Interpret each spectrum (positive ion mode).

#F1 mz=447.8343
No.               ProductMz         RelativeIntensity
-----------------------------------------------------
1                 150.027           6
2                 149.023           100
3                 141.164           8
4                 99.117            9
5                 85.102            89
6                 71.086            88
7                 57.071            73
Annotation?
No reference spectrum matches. Formula: undetermined. Small ions: 99.117 C7H15+, 85.102 C6H13+. RT = 42.2 min

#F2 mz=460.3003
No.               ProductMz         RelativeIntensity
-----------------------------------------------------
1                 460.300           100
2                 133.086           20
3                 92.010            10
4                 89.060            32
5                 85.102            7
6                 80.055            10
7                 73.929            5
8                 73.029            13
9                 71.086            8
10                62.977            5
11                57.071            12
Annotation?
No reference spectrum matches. Formula: undetermined. Small ions: 133.086 C6H13O3+, 89.060 C4H9O2+, 85.102 C6H13+, 73.029 C3H5O2+, 71.086 C5H11+. RT = 42.1 min

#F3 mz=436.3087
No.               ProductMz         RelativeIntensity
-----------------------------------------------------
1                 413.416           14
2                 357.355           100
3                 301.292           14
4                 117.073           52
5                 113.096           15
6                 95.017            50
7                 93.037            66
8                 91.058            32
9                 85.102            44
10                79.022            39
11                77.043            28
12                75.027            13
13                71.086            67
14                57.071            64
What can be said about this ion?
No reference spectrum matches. Formula: undetermined. Small ions: 113.096 C7H13O+, 85.102 C6H13+. RT = 42.3 min

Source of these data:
MS platform: Q Exactive
Sample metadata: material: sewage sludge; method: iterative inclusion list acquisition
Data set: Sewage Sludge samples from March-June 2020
